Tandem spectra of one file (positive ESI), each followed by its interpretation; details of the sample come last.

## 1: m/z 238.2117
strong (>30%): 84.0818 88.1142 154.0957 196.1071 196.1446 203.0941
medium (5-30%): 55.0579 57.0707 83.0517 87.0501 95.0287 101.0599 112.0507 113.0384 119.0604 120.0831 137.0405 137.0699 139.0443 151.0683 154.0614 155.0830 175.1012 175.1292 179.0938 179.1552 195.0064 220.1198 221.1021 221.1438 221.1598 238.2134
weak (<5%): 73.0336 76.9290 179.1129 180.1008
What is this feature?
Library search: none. Formula: undetermined. It comes off at 0.3 min.

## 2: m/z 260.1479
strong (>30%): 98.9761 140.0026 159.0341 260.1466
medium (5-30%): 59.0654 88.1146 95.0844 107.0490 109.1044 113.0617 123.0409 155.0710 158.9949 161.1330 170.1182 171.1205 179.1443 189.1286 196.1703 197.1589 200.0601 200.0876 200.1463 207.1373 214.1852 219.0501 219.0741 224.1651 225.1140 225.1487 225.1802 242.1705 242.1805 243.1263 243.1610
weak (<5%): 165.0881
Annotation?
Ion formula probably C12H22NO5+. This spectrum alone may not be enough to confirm it. Some main peaks are unassigned, so the spectrum may be mixed. It comes off at 0.3 min.

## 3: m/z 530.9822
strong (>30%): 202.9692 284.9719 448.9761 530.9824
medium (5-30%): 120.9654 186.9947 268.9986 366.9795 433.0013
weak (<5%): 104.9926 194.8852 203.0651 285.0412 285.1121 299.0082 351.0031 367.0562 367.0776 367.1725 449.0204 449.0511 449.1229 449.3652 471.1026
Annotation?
Likely inorganic or metal-containing ion. Estimated probability 0.80. It comes off at 0.4 min.

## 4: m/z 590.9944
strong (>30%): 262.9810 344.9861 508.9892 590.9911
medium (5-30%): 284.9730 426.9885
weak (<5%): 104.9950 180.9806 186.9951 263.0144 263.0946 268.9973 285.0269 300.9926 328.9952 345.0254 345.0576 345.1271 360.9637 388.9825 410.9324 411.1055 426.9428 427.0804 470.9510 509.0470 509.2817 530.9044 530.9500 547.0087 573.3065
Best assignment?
Likely inorganic or metal-containing ion. Estimated probability 0.80. It comes off at 0.4 min.

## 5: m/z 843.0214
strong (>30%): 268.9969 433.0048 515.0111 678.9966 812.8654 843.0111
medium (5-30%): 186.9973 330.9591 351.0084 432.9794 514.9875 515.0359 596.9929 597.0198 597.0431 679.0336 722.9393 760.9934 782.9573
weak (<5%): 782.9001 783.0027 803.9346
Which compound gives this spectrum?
Reads as salt cluster ion (C20H30O20Na11+). This scan alone may not settle the call. Estimated probability 0.79. It comes off at 0.4 min.

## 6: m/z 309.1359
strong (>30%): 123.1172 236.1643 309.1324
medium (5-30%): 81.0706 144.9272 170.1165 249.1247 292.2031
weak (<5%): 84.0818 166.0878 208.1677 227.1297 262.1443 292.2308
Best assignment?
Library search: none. Formula candidates: C14H21N4O2S+ (73% of fragment height). Small ions: 123.1172 C9H15+, 81.0706 C6H9+. It comes off at 0.4 min.

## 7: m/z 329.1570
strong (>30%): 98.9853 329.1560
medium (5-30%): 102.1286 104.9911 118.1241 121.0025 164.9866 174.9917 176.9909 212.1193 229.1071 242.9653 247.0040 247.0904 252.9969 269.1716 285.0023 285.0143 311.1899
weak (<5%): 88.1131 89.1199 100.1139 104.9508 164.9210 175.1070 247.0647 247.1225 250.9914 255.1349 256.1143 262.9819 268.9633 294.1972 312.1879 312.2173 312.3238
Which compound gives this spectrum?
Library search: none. Formula: undetermined. Small ions: 102.1286 C6H16N+, 88.1131 C5H14N+. It comes off at 0.4 min.

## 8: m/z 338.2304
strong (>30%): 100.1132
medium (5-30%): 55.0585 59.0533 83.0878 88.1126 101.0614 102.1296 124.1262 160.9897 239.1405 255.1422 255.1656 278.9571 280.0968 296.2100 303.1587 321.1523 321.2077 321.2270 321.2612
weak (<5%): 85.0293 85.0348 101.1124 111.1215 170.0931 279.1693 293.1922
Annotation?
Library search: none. Formula candidates: C19H32NO4+ (27% of fragment height). Small ions: 100.1132 C6H14N+, 88.1126 C5H14N+. It comes off at 0.5 min.

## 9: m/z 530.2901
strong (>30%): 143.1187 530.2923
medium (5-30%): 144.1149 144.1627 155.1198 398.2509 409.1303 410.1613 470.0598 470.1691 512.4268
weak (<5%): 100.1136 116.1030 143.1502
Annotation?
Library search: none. Formula: undetermined. Losses from the precursor: C5H8O4 to 398.2509. Small ions: 143.1187 C7H15N2O+. It comes off at 0.5 min.

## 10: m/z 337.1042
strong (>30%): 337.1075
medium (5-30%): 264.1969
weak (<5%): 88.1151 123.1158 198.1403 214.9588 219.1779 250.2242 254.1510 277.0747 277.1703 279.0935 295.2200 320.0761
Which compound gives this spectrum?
Ion formula C18H18NaO5+; adduct and structure open. This ion alone may not settle the call. It comes off at 0.7 min.

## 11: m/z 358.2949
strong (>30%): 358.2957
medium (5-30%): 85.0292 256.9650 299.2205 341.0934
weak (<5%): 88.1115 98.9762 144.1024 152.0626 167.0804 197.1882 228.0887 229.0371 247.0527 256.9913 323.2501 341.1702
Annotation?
Ion formula C20H40NO4+; adduct and structure open. It comes off at 0.8 min.

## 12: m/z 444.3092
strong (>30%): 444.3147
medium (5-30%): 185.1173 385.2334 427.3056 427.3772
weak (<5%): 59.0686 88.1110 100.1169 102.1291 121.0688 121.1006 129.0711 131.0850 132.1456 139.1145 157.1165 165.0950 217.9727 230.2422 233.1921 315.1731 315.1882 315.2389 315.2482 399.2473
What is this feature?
Ion formula probably C27H42NO4+. It comes off at 1.0 min.

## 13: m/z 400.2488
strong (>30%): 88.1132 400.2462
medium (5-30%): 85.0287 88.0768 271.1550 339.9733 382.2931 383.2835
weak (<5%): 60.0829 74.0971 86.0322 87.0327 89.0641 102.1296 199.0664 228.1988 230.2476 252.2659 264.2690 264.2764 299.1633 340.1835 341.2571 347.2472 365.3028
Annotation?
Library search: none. Formula candidates: C21H38NO4S+ (49% of fragment height). Small ions: 88.1132 C5H14N+, 88.0768 C4H10NO+, 85.0287 C4H5O2+. It comes off at 1.1 min.

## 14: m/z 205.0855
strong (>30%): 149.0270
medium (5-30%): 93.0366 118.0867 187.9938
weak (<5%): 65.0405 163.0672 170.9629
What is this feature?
Ion formula C12H13O3+; adduct and structure open. This scan alone may not settle the call. It comes off at 1.1 min.

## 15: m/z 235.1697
strong (>30%): 235.1694 [C15H23O2+ (precursor)]
medium (5-30%): 57.0708 [C4H9+ (loss of C11H14O2)] 179.1063 [C11H15O2+ (loss of C4H8)]
weak (<5%): 98.9754 113.9515 132.8916 149.1022 156.0765 157.0160 218.1061
Best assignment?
[M+H]+ of C15H22O2, probably 3,5-Ditert-butyl-4-hydroxybenzaldehyde, CC(C)(C)c1cc(C=O)cc(C(C)(C)C)c1O. Estimated probability 0.84. It comes off at 1.2 min.
Ranked candidates for C15H22O2 [M+H]+: 3,5-Ditert-butyl-4-hydroxybenzaldehyde, CC(C)(C)c1cc(C=O)cc(C(C)(C)C)c1O (0.84); 3,5-Di-tert-butylsalicylaldehyde, CC(C)(C)c1cc(C=O)c(O)c(C(C)(C)C)c1 (0.06); none of these (0.10)

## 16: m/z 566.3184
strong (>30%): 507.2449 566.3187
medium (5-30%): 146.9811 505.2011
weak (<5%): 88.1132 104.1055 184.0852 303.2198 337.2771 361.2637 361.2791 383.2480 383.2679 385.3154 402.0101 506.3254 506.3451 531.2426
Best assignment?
Ion formula C28H50NNaO7P+; adduct and structure open. This ion alone may not settle the call. It comes off at 1.3 min.

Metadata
Species: Mus musculus
Study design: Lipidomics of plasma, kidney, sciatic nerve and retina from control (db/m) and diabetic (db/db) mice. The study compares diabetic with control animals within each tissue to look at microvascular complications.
Sample metadata: genotype: db/db; material: sciatic nerve; health: diabetic; enos background: +/+
Study: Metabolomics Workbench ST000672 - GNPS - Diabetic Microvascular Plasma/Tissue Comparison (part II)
